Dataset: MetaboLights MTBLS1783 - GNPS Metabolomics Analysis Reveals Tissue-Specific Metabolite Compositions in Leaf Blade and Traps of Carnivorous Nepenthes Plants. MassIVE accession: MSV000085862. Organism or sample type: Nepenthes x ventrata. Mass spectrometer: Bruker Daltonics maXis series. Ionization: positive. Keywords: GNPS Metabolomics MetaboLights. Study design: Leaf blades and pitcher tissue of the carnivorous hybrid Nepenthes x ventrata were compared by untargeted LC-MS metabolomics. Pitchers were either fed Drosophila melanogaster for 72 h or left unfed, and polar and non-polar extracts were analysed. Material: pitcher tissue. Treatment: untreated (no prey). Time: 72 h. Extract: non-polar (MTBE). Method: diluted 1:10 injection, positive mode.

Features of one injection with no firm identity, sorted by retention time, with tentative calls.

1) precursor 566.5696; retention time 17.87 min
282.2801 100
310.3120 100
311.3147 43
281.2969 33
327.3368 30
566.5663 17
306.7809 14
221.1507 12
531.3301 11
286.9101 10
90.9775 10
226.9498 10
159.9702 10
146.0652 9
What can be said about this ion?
Tentatively N-[2-(hexadecanoylamino)ethyl]octadecanamide, CCCCCCCCCCCCCCCCCC(=O)NCCNC(=O)CCCCCCCCCCCCCCC or a related isomer (C36H72N2O2, [M+H]+). The selected precursor is its M+1 isotope peak.

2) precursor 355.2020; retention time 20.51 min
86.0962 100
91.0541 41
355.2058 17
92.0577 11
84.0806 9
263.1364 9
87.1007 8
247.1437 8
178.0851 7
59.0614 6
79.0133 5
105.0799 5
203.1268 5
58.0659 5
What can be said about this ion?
By mass alone: 91.0541 C7H7+, 86.0962 C5H12N+, 84.0806 C5H10N+, 59.0614 C2H7N2+. Tentative formulas, best first: C21H27N2O3+ (72% of fragment height). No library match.

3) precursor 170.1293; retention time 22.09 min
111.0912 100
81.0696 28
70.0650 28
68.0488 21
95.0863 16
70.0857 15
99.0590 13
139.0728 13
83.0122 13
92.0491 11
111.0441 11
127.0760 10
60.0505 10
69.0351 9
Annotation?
By mass alone: 127.0760 C7H11O2+, 111.0912 C6H11N2+, 95.0863 C7H11+, 81.0696 C6H9+, 70.0650 C4H8N+. Tentative formulas, best first: C8H16N3O+ (59% of fragment height). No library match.

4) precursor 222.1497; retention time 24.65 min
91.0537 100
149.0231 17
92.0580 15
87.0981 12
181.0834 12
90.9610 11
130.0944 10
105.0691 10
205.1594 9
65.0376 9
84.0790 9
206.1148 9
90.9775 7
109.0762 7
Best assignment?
By mass alone: 91.0537 C7H7+. Tentative formulas, best first: C13H20NO2+ (28% of fragment height). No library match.

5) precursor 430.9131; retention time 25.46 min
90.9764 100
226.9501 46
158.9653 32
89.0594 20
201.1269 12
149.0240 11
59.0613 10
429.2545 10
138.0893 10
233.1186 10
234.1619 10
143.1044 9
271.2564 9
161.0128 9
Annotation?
By mass alone: 89.0594 C4H9O2+, 59.0613 C2H7N2+. No confident formula. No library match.

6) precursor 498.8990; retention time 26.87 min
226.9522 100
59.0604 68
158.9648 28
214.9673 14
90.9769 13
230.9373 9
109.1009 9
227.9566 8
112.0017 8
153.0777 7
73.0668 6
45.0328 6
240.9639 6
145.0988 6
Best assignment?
By mass alone: 112.0017 C4H2NO3+, 109.1009 C8H13+, 59.0604 C2H7N2+, 45.0328 C2H5O+. No confident formula. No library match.

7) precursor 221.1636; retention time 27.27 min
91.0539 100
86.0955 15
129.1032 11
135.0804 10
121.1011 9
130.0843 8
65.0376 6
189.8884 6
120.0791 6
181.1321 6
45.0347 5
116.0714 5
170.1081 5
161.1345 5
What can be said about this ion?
Best ion formula, uncertain: C13H21N2O+. This spectrum alone may not be enough to confirm it.
Annotated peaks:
  65.0376 C5H5+ loss of C8H16N2O
  86.0955 C5H12N+ loss of C8H9NO
  91.0539 C7H7+ loss of C6H14N2O
  121.1011 C9H13+ loss of C4H8N2O
  129.1032 C6H13N2O+ loss of C7H8
  135.0804 C9H11O+ loss of C4H10N2
  181.1321 C10H17N2O+ loss of C3H4
